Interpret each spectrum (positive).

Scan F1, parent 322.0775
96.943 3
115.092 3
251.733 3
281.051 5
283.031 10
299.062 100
Reads as siloxane background ion. Confidence 0.95. RT 126 s.

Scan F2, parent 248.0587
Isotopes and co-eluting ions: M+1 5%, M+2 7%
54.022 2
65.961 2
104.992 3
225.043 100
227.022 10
Reads as siloxane background ion. Confidence 0.95. RT 129 s.

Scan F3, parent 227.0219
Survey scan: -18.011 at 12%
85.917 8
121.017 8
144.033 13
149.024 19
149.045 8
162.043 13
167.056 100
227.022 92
Reads as siloxane background ion. Confidence 0.95. RT 130 s.

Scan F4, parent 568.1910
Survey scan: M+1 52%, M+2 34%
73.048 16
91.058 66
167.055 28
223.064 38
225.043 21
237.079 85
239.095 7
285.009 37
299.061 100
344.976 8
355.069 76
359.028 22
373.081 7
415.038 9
Reads as siloxane background ion. Confidence 0.95. RT 132 s.

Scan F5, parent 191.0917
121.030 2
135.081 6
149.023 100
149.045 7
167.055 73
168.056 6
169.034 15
Reads as siloxane background ion. This scan alone may not settle the call. Confidence 0.93. The spectrum may be mixed. RT 134 s.

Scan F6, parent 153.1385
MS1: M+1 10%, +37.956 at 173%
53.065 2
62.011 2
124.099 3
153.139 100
Ion formula probably C9H17N2+. RT 128 s.

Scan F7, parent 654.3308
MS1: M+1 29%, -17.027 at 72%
91.913 16
177.025 16
207.166 18
378.344 18 C18H44N5O3+
581.244 100 C19H38N6NaO13+ (C4H11N lost)
637.308 34 C23H46N6NaO13+ (NH3 lost)
647.643 22
Ion formula probably C23H49N7NaO13+. Another ion of the same compound would help confirm this. Confidence 0.58. RT 126 s.

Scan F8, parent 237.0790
64.990 4
128.093 4
154.970 5
154.983 3
223.064 17 C11H12ClN2O+ (CH2 lost)
237.079 100 C12H14ClN2O+ precursor
Ion formula probably C12H14ClN2O+. Confidence 0.54. RT 126 s.

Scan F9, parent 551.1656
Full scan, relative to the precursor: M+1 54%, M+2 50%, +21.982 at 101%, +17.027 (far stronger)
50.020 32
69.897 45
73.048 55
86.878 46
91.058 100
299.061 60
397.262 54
Reads as siloxane background ion. This scan alone may not settle the call. Confidence 0.93. RT 131 s.

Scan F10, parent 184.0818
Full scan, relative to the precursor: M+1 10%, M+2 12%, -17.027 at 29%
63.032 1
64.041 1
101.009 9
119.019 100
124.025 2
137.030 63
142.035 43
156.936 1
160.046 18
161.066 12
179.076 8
Likely magnesium adduct ion: MgC7H14NO3+. Confidence 0.67. RT 127 s.

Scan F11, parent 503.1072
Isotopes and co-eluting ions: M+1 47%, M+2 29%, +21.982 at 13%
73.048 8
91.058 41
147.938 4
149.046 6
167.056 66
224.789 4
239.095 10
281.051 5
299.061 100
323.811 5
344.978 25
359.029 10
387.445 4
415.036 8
Reads as siloxane background ion. Confidence 0.95. RT 129 s.

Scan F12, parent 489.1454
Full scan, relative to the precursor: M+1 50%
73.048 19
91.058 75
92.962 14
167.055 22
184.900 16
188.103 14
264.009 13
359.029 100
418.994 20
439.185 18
Reads as siloxane background ion. Confidence 0.95. RT 134 s.

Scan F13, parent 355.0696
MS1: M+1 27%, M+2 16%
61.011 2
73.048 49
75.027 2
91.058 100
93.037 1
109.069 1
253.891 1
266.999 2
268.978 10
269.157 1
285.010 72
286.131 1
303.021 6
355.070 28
Reads as siloxane background ion. Confidence 0.95. RT 133 s.

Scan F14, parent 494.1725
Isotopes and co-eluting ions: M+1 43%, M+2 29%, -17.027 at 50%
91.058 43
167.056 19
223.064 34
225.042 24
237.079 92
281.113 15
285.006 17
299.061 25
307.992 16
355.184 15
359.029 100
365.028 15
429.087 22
Reads as siloxane background ion. Confidence 0.95. RT 125 s.

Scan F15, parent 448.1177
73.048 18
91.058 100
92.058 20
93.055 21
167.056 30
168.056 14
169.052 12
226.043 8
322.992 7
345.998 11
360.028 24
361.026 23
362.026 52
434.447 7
Reads as metal adduct ion. Confidence 0.54. RT 132 s.

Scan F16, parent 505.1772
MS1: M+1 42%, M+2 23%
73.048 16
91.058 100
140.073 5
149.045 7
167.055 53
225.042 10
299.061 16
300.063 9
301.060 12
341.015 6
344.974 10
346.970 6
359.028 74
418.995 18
Reads as siloxane background ion. Confidence 0.95. RT 127 s.

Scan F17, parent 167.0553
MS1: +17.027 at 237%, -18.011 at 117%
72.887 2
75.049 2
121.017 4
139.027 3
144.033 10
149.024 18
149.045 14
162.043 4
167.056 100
Composition C5H11O6+; not identified further. This scan alone may not settle the call. RT 126 s.

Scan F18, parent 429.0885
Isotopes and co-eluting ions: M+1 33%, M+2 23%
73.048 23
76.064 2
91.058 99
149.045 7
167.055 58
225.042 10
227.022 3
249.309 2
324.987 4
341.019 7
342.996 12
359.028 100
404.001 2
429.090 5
Reads as siloxane background ion. Confidence 0.95. RT 134 s.

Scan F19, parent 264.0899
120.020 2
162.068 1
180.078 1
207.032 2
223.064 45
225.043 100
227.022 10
Reads as siloxane background ion. Confidence 0.95. RT 131 s.

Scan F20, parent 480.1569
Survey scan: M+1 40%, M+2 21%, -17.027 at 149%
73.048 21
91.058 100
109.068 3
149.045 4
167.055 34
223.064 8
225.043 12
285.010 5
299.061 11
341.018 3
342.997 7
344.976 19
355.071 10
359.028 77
Reads as siloxane background ion. Confidence 0.95. RT 128 s.

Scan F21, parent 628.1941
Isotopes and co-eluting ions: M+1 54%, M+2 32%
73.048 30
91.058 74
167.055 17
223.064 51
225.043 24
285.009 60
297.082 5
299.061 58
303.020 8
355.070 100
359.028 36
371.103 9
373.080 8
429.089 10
Reads as siloxane background ion. Confidence 0.95. RT 132 s.

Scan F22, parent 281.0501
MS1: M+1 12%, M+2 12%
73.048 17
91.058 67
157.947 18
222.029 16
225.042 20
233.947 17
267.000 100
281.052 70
Reads as siloxane background ion. Confidence 0.95. RT 132 s.

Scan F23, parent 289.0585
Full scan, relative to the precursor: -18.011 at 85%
59.944 44
72.045 50 C3H6NO+
102.084 50
160.798 64
229.002 100 C8H6ClN2O4+ (C3H8O lost)
247.012 96 C8H8ClN2O5+ (C3H6 lost)
284.235 56
Ion formula probably C11H14ClN2O5+. This scan alone may not settle the call. Confidence 0.78. RT 128 s.

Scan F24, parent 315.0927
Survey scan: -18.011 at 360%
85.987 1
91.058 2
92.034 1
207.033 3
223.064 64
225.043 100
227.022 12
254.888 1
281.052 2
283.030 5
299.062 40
Reads as siloxane background ion. Confidence 0.95. RT 128 s.

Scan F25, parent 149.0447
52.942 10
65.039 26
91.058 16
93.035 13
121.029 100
Ion formula probably C5H9O5+. This scan alone may not settle the call. RT 127 s.

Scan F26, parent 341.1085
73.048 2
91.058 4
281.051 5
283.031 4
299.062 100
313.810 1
Reads as siloxane background ion. Confidence 0.95. RT 131 s.

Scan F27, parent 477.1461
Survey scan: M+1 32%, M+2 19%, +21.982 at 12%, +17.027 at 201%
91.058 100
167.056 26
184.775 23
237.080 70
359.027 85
Reads as siloxane background ion. Confidence 0.95. RT 125 s.

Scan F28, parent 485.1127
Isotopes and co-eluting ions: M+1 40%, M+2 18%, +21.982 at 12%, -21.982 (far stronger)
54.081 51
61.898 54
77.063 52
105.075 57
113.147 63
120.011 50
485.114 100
Ion formula probably C23H21F3N2NaO3S+. Another ion of the same compound would help confirm this. RT 133 s.

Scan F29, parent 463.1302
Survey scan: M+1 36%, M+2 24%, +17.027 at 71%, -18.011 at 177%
73.048 23
91.058 100 C4H11S+
149.045 6
167.055 42
223.064 31
225.043 34
227.022 3
285.011 10
299.062 48
342.998 10
344.975 11
347.000 3
355.070 8 C19H10F3N2O2+ (C4H12OS lost)
359.028 38
Ion formula probably C23H22F3N2O3S+. Confidence 0.90. RT 129 s.

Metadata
Species: Homo sapiens
MS platform: Thermo Scientific Q Exactive Orbitrap
Sample metadata: material: cerebrospinal fluid; treatment: intracerebroventricular transplantation of allogeneic neural stem cells; time: 1 month after transplantation; method: lipidomics positive mode; clinical group: secondary progressive multiple sclerosis; time group: FU1
Project: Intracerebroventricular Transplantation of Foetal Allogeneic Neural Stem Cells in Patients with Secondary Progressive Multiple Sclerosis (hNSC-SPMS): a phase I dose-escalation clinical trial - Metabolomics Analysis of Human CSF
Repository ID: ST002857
